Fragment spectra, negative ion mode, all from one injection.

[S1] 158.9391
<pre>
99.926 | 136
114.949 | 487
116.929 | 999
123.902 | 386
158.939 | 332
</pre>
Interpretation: Likely inorganic or metal-containing ion. Observed at 3.6 min.

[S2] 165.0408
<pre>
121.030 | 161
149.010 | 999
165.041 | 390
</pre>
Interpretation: Formula candidates: C6H13OS2- 0.09. Observed at 3.6 min.

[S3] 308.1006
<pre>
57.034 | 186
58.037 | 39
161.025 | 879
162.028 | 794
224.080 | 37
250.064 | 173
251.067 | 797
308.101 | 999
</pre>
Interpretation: Ion formula C19H15O4-; adduct and structure open. The selected precursor is its M+1 isotope peak. Observed at 3.3 min.

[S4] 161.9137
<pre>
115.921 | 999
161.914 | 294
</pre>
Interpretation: Likely inorganic or metal-containing ion. Observed at 3.5 min.

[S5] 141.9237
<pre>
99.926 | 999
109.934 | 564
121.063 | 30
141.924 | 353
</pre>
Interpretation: Likely inorganic or metal-containing ion. Observed at 3.5 min.

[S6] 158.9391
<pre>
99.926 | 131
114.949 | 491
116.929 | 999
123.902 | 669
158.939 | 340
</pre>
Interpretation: Likely inorganic or metal-containing ion. Observed at 3.8 min.

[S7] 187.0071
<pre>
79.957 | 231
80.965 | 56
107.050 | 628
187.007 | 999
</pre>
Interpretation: Likely p-Cresol sulfate, Cc1ccc(OS(=O)(=O)O)cc1 (C7H8O4S, [M-H]-). Likely class: Organic sulfuric acids and derivatives. Observed at 2.6 min.
Possible structures for C7H8O4S [M-H]- (probability): 74% p-Cresol sulfate, Cc1ccc(OS(=O)(=O)O)cc1 | 5% o-cresol sulfate, Cc1ccccc1OS(=O)(=O)O | 21% other
Assigned peaks: 80.965 HO3S- | 107.050 C7H7O- (piece *Oc1ccc(C)cc1) | 187.007 C7H7O4S- (precursor)

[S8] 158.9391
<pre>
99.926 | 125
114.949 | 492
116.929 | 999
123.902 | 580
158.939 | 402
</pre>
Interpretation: Likely inorganic or metal-containing ion. Observed at 3.4 min.

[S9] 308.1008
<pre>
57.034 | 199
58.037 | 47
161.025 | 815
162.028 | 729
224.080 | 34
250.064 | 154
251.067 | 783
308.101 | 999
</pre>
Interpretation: Ion formula C19H15O4-; adduct and structure open. The selected precursor is its M+1 isotope peak. Observed at 3.4 min.

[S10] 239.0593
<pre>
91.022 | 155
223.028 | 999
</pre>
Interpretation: Formula candidates: C8H15O6S- 0.87; C11H12ClN2O2- 0.09. If right, neutral C8H16O6S, [M-H]-. Under C8H15O6S-: fragment formulas: 223.028 C7H11O6S-, 91.022 C3H7OS-. Observed at 3.8 min.

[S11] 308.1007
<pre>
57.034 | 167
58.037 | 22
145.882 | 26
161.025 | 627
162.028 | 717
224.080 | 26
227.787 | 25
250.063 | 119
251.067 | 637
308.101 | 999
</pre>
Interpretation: Ion formula C19H15O4-; adduct and structure open. The selected precursor is its M+1 isotope peak. Observed at 3.8 min.

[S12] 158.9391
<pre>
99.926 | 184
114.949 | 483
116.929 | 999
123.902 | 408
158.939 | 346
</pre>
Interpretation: Likely inorganic or metal-containing ion. Observed at 3.3 min.

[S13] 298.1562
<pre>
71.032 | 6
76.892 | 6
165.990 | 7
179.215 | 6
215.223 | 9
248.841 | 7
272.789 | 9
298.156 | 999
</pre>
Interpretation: Ion formula C16H25O3S-; adduct and structure open. The selected precursor is its M+1 isotope peak. Observed at 3.0 min.

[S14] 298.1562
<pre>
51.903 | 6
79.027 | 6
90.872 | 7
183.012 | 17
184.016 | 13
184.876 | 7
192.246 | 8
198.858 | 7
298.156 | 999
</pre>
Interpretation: Ion formula C16H25O3S-; adduct and structure open. The selected precursor is its M+1 isotope peak. Observed at 2.8 min.

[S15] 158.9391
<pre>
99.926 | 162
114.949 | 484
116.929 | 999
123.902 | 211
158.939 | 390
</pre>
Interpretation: Likely inorganic or metal-containing ion. Observed at 2.9 min.

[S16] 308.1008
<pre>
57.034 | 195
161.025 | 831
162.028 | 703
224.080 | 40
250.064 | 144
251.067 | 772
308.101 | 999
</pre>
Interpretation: Ion formula C19H15O4-; adduct and structure open. The selected precursor is its M+1 isotope peak. Observed at 3.5 min.

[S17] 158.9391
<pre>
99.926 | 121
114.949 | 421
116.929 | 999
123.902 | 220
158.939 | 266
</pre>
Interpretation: Likely inorganic or metal-containing ion. Observed at 2.7 min.

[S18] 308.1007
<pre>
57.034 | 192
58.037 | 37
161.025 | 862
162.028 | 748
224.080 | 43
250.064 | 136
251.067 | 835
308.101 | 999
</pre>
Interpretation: Ion formula C19H15O4-; adduct and structure open. The selected precursor is its M+1 isotope peak. Observed at 3.0 min.

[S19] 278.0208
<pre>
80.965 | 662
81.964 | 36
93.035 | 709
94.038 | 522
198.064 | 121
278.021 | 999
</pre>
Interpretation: Ion C13H9O5S-, likely [M-H]- of C13H10O5S; structure open. The selected precursor is its M+1 isotope peak. Observed at 2.6 min.

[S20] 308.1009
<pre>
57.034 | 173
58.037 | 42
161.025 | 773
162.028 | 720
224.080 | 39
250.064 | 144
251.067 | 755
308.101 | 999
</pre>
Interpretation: Ion formula C19H15O4-; adduct and structure open. The selected precursor is its M+1 isotope peak. Observed at 3.7 min.

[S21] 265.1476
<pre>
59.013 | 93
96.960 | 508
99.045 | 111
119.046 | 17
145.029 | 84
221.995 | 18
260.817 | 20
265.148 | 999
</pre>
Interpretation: Formula candidates: C12H25O4S- 0.75. If right, neutral C12H26O4S, [M-H]-. Under C12H25O4S-: main product ions: 99.045 C5H7O2-, 96.960 HO4S-, 59.013 C2H3O2-. Observed at 2.6 min.

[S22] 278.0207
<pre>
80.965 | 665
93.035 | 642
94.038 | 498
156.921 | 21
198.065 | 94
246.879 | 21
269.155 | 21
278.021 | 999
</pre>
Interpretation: Ion C13H9O5S-, likely [M-H]- of C13H10O5S; structure open. The selected precursor is its M+1 isotope peak. Observed at 2.8 min.

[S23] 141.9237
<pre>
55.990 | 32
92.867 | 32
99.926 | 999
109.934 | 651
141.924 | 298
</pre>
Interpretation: Likely inorganic or metal-containing ion. Observed at 3.7 min.

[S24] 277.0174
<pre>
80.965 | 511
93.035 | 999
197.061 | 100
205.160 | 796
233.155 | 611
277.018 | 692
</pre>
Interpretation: Ion C13H9O5S-, likely [M-H]- of C13H10O5S; structure open. A better scan would help confirm this. Observed at 3.0 min.
Possible structures for C13H10O5S [M-H]- (probability): 21% 2-phenoxycarbonylbenzenesulfonic acid, O=C(Oc1ccccc1)c1ccccc1S(=O)(=O)O | 16% 2-(2-hydroxybenzoyl)benzenesulfonic acid, O=C(c1ccccc1O)c1ccccc1S(=O)(=O)O | 3% O=C(c1ccc(O)cc1)c1ccccc1S(=O)(=O)O (in silico) | 60% other
Assigned peaks: 80.965 HO3S- | 93.035 C6H5O- | 197.061 C13H9O2- loss of SO3 | 277.018 C13H9O5S- (precursor)

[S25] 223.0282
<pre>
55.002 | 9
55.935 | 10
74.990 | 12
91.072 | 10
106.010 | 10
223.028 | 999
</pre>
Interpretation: Best ion formula, uncertain: C7H11O6S-. A better scan would help confirm this. Observed at 3.7 min.

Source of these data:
Organism: Mus musculus
Instrument: Thermo Exactive Plus Orbitrap
Genotype: wild type
Time: 9 h
Material: bone marrow-derived macrophages
Treatment: medium control (no LPS, complete medium)
Method: HILIC, negative mode
Sample: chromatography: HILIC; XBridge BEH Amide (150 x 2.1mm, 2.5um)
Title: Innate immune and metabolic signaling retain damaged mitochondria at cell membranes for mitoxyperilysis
